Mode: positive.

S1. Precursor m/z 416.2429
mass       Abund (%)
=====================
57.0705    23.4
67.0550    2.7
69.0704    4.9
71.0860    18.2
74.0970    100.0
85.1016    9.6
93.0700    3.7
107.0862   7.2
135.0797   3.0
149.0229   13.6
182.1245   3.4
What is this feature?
Candidate ion formulas, none certain: C24H34NO5+ (score 0.84, explains 64%). Under C24H34NO5+: peaks explained: 149.0229 C8H5O3+, 107.0862 C8H11+, 85.1016 C6H13+, 74.0970 C4H12N+, 71.0860 C5H11+, 69.0704 C5H9+, 57.0705 C4H9+. Eluted at 557 s.

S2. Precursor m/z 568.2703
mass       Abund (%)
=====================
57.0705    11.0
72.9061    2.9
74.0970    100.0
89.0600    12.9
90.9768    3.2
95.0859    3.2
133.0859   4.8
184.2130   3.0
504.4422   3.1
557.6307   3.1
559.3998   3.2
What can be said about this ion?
By mass alone: 89.0600 C4H9O2+, 74.0970 C4H12N+, 57.0705 C4H9+. Candidate ion formulas, none certain: C35H38NO6+ (score 0.10, explains 66%). Eluted at 559 s.

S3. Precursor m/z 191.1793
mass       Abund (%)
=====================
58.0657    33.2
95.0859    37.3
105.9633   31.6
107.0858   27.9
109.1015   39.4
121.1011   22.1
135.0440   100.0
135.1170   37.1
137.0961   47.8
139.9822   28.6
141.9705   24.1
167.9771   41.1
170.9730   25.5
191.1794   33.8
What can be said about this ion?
Ion formula probably C14H23+. Much of the strong signal is not assigned to this ion. Eluted at 559 s.

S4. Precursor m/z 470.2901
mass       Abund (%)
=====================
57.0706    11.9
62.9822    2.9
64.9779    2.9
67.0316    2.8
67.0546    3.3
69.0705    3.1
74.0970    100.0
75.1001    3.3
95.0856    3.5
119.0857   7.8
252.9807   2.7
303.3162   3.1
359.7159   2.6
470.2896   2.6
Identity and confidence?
Ion formula probably C28H40NO5+. This ion alone may not settle the call. Eluted at 562 s.
Peak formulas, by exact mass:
- 57.0706 C4H9+
- 74.0970 C4H12N+
- 119.0857 C9H11+
- 470.2896 C28H40NO5+ precursor

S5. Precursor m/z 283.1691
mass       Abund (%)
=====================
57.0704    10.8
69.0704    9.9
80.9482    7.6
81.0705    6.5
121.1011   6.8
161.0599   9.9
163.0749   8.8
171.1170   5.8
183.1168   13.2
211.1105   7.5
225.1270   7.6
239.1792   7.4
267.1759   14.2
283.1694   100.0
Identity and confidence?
Composition C19H23O2+; not identified further. Eluted at 566 s.
Peak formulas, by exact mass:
- 57.0704 C4H9+
- 69.0704 C5H9+
- 81.0705 C6H9+
- 121.1011 C9H13+ (loss of C10H10O2)
- 161.0599 C10H9O2+ (loss of C9H14)
- 163.0749 C10H11O2+ (loss of C9H12)
- 171.1170 C13H15+ (loss of C6H8O2)
- 183.1168 C14H15+ (loss of C5H8O2)
- 225.1270 C16H17O+ (loss of C3H6O)
- 239.1792 C18H23+ (loss of CO2)
- 283.1694 C19H23O2+ precursor

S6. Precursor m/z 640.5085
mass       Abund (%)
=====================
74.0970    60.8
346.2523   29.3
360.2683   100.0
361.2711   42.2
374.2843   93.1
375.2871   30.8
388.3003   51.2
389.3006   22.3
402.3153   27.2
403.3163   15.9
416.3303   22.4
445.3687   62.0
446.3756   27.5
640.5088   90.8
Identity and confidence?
By mass alone: 74.0970 C4H12N+. Eluted at 578 s.

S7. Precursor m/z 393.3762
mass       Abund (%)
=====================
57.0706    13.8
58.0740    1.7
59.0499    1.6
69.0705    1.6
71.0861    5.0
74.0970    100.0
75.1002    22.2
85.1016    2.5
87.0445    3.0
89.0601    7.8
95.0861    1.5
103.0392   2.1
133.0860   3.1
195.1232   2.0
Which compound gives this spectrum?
Ion formula probably C22H50NO4+. Likely class: Organooxygen compounds. What was isolated is the M+1 isotope of that ion. Eluted at 583 s.

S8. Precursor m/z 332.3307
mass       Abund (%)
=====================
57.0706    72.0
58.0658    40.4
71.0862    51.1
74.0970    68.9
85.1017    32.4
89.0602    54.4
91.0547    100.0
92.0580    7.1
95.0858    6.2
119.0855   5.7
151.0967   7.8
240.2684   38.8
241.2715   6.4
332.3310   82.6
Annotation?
Likely Benzyl-dimethyl-tetradecylammonium, CCCCCCCCCCCCCC[N+](C)(C)Cc1ccccc1 or a close isomer (C23H42N, [M]+). Likely class: Benzene and substituted derivatives. Eluted at 584 s.
Candidates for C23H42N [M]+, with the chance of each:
- 77% Benzyl-dimethyl-tetradecylammonium, CCCCCCCCCCCCCC[N+](C)(C)Cc1ccccc1
- 23% other
Peak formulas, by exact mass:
- 57.0706 C4H9+
- 58.0658 C3H8N+
- 71.0862 C5H11+
- 74.0970 C4H12N+
- 85.1017 C6H13+
- 91.0547 C7H7+
- 95.0858 C7H11+
- 119.0855 C9H11+
- 240.2684 C16H34N+ (loss of C7H8)
- 332.3310 C23H42N+ precursor

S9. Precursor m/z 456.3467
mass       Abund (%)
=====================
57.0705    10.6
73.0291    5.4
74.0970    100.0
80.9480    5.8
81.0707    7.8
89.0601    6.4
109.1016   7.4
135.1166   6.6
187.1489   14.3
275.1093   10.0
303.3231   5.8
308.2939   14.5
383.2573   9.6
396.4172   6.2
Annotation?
Ion formula probably C29H46NO3+. Eluted at 594 s.
Candidates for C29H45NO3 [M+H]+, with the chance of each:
- 35% CCCCCc1cc(OC(=O)CCCN(CC)CC)c2c(c1)OC(C)(C)C1CCC(C)=CC21
- 65% other
Peak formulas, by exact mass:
- 57.0705 C4H9+
- 73.0291 C3H5O2+
- 74.0970 C4H12N+
- 81.0707 C6H9+
- 109.1016 C8H13+
- 135.1166 C10H15+
- 187.1489 C14H19+

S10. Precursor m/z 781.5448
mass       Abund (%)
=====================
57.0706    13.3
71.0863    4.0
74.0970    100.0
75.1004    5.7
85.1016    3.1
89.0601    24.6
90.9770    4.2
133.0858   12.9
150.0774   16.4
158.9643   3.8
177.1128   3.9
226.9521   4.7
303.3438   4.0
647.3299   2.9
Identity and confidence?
By mass alone: 150.0774 C6H8N5+, 89.0601 C4H9O2+, 74.0970 C4H12N+. Eluted at 597 s.

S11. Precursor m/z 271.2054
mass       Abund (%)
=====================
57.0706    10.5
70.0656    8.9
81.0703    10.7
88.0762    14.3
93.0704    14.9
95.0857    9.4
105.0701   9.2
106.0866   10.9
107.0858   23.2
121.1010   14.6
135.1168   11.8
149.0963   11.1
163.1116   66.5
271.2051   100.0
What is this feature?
By mass alone: 149.0963 C10H13O+, 135.1168 C10H15+, 107.0858 C8H11+, 105.0701 C8H9+, 95.0857 C7H11+, 93.0704 C7H9+, 81.0703 C6H9+, 70.0656 C4H8N+. Eluted at 602 s.

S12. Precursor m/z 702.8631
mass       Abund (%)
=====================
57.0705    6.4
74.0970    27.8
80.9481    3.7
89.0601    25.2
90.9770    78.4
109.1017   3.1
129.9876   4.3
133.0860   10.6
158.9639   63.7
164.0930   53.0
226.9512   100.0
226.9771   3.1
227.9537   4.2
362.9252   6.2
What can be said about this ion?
By mass alone: 133.0860 C6H13O3+, 89.0601 C4H9O2+, 74.0970 C4H12N+, 57.0705 C4H9+. Eluted at 617 s.

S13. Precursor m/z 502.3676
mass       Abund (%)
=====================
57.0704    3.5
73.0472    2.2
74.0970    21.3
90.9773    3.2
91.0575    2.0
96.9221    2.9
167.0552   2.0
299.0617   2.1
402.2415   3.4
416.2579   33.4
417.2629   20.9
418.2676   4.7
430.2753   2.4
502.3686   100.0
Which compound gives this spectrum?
By mass alone: 74.0970 C4H12N+, 57.0704 C4H9+. Eluted at 617 s.

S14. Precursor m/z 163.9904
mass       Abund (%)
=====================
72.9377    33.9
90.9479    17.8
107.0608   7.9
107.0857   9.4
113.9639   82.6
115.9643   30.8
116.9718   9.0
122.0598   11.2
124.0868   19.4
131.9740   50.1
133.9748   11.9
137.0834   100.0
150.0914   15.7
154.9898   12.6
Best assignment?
Reads as iron adduct ion (FeC5H6N3+). Eluted at 621 s.

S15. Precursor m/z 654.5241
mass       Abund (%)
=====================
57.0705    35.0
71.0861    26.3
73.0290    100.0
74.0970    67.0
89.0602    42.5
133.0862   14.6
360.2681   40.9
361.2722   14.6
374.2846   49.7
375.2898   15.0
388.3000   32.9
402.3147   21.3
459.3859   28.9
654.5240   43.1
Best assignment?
By mass alone: 133.0862 C6H13O3+, 89.0602 C4H9O2+, 74.0970 C4H12N+, 73.0290 C3H5O2+, 71.0861 C5H11+, 57.0705 C4H9+. Eluted at 622 s.

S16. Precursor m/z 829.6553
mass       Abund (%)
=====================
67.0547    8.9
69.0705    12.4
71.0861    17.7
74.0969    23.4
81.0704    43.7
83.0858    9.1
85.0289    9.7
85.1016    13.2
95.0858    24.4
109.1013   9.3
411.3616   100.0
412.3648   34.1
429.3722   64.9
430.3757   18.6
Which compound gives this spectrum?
By mass alone: 109.1013 C8H13+, 95.0858 C7H11+, 85.1016 C6H13+, 85.0289 C4H5O2+, 83.0858 C6H11+, 81.0704 C6H9+, 74.0969 C4H12N+, 71.0861 C5H11+, 69.0705 C5H9+, 67.0547 C5H7+. Eluted at 625 s.

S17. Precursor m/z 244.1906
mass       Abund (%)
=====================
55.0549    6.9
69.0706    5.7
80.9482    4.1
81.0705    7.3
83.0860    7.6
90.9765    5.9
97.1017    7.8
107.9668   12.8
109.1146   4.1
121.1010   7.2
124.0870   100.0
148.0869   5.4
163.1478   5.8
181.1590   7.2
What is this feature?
Composition C13H26NO3+; not identified further. This scan alone may not settle the call. Eluted at 626 s.

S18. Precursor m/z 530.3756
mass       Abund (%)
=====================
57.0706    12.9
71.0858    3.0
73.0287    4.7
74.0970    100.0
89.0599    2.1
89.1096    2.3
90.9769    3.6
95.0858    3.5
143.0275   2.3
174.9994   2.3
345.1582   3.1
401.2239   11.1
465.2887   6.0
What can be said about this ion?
By mass alone: 74.0970 C4H12N+. Candidate ion formulas, none certain: C32H53NO3P+ (score 0.11, explains 59%). Eluted at 630 s.

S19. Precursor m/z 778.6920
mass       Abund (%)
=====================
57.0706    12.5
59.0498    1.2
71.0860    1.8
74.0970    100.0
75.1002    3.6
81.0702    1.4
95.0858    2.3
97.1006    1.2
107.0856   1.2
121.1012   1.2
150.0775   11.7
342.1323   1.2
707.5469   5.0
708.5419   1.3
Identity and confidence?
Ion formula probably C48H92NO6+. Eluted at 635 s.
Peak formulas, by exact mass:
- 57.0706 C4H9+
- 150.0775 C5H12NO4+

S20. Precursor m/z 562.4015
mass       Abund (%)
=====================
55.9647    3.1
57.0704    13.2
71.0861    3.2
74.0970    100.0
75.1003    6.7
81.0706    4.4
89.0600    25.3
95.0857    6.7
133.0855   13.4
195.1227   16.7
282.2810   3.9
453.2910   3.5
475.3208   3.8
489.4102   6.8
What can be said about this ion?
By mass alone: 95.0857 C7H11+, 89.0600 C4H9O2+, 74.0970 C4H12N+, 57.0704 C4H9+. Eluted at 646 s.

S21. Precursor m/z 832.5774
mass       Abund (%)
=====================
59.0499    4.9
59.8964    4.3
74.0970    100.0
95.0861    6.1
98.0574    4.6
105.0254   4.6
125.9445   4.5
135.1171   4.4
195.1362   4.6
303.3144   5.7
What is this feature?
By mass alone: 95.0861 C7H11+, 74.0970 C4H12N+. Eluted at 646 s.

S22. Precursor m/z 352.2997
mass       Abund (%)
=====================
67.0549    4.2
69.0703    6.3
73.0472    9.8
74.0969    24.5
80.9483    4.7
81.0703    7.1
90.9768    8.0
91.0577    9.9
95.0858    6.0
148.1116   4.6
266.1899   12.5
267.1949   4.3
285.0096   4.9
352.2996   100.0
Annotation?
By mass alone: 95.0858 C7H11+, 81.0703 C6H9+, 74.0969 C4H12N+, 69.0703 C5H9+. Eluted at 647 s.

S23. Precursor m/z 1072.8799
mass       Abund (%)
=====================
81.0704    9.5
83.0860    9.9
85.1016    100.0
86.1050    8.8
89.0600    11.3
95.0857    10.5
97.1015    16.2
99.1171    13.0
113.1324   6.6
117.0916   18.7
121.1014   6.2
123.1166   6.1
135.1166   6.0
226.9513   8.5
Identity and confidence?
By mass alone: 121.1014 C9H13+, 117.0916 C6H13O2+, 113.1324 C8H17+, 99.1171 C7H15+, 97.1015 C7H13+, 95.0857 C7H11+, 89.0600 C4H9O2+, 85.1016 C6H13+, 83.0860 C6H11+, 81.0704 C6H9+. Eluted at 656 s.

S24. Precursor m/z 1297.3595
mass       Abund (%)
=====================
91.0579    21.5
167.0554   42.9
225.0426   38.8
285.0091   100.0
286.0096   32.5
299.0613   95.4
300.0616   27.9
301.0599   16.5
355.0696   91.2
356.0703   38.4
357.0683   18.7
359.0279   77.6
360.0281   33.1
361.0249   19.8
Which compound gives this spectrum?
Likely siloxane background ion. Eluted at 656 s.

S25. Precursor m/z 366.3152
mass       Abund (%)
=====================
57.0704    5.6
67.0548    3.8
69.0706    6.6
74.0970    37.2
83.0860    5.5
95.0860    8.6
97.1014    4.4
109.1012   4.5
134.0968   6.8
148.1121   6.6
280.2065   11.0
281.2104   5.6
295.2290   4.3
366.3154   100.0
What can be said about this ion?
Candidate ion formulas, none certain: C26H40N+ (score 0.85, explains 71%). Under C26H40N+: assigned ions: 280.2065 C20H26N+, 148.1121 C10H14N+, 134.0968 C9H12N+, 109.1012 C8H13+, 97.1014 C7H13+, 95.0860 C7H11+, 83.0860 C6H11+, 74.0970 C4H12N+, 69.0706 C5H9+, 67.0548 C5H7+, 57.0704 C4H9+. Eluted at 656 s.

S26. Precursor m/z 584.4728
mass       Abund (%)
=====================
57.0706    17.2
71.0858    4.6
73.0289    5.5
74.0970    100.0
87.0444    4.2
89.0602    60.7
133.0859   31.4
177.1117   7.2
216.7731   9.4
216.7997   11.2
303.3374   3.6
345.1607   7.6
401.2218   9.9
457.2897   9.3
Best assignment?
Ion formula probably C30H66NO9+. Likely class: Organooxygen compounds. Eluted at 657 s.
Peak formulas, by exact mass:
- 57.0706 C4H9+
- 71.0858 C5H11+
- 73.0289 C3H5O2+
- 87.0444 C4H7O2+
- 89.0602 C4H9O2+
- 133.0859 C6H13O3+
- 177.1117 C8H17O4+

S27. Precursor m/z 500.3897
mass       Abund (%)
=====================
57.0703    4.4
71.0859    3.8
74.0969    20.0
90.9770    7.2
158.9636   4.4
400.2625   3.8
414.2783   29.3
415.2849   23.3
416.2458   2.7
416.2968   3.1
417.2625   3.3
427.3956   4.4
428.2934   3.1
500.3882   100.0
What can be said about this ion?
By mass alone: 74.0969 C4H12N+, 71.0859 C5H11+, 57.0703 C4H9+. Eluted at 661 s.

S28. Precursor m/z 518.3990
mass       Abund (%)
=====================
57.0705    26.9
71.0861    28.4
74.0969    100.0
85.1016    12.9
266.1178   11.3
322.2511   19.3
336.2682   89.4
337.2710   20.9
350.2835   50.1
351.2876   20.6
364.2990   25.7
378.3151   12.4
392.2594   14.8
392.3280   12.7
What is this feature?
By mass alone: 85.1016 C6H13+, 74.0969 C4H12N+, 71.0861 C5H11+. Eluted at 662 s.

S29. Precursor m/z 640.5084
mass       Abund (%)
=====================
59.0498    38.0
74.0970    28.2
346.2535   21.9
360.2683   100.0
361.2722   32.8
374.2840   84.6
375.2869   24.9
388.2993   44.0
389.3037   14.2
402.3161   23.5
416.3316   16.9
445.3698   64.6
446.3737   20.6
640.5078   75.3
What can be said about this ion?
By mass alone: 74.0970 C4H12N+. Eluted at 662 s.

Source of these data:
Source given for the study: environmental samples
Mass spectrometer: Q Exactive HF
Preparation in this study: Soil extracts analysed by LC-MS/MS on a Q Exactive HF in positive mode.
Sample metadata: setting: forest; method: positive mode LC-MS/MS, Q Exactive HF; material: forest soil
Data set: Tuebingen Forest Soil Meta-Metabolome
